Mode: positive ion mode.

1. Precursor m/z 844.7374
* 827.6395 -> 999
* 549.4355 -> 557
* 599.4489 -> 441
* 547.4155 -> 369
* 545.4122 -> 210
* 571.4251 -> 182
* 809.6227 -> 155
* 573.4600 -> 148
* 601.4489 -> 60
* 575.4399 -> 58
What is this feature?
Tentative composition C53H98NO6+. Some main peaks are unassigned, so the spectrum may be mixed. Observed at 26.8 min.

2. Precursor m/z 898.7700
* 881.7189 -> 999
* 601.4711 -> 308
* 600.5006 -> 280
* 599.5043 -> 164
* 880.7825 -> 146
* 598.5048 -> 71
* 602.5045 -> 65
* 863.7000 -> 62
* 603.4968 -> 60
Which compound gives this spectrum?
Tentative composition C57H102NO6+. What was isolated is the M+2 isotope of that ion. Observed at 26.8 min.

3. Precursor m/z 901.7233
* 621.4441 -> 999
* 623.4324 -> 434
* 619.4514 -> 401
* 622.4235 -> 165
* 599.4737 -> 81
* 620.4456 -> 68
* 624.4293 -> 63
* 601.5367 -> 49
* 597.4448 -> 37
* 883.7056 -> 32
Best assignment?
Composition C57H98NaO6+; not identified further. A better scan would help confirm this. Observed at 26.8 min.

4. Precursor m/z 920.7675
* 575.4828 -> 999 = C40H63O2+
* 903.7043 -> 323
* 647.4874 -> 162 = C42H65NO4+•
* 599.4803 -> 107
* 623.4695 -> 103
* 573.4853 -> 57 = C37H65O4+
* 311.2337 -> 39
* 313.2760 -> 36
Annotation?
Tentative composition C59H102NO6+. Observed at 26.9 min.

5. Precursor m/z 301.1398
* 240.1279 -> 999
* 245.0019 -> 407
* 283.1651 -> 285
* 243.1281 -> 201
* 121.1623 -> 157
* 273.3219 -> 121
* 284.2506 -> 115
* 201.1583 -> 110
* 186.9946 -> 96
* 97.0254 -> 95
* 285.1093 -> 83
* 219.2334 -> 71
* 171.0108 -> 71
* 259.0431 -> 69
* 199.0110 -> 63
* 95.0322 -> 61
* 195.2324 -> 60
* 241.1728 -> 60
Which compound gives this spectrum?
Tentative composition C16H22NaO4+. Another ion of the same compound would help confirm this. Observed at 26.7 min.

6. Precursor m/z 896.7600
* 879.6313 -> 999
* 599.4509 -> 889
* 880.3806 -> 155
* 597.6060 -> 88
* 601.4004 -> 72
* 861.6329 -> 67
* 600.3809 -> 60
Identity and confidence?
Tentative composition C57H100NO6+. What was isolated is the M+2 isotope of that ion. Observed at 26.7 min.

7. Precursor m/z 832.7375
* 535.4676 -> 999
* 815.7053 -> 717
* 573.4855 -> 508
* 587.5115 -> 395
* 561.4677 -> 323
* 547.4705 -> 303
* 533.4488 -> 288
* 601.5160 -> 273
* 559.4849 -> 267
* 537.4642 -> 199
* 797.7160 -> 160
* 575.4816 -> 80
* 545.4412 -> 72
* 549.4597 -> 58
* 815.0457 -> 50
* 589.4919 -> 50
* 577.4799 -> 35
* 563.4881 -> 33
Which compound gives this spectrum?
Composition C52H98NO6+; not identified further. Observed at 26.9 min.

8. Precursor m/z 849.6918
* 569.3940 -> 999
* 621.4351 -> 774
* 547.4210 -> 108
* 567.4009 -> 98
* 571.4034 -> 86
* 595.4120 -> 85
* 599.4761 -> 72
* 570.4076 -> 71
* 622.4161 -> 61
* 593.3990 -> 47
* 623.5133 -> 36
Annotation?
Composition C53H94NaO6+; not identified further. A better scan would help confirm this. Some main peaks are unassigned, so the spectrum may be mixed. Observed at 26.7 min.

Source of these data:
Sample origin: Homo sapiens
Acquired on: LTQ Velos ETD
Sample metadata: method: LC-MS/MS lipidomics, positive mode; material: blood plasma; clinical group: undiagnosed disease network participant (proband or relative)
Project: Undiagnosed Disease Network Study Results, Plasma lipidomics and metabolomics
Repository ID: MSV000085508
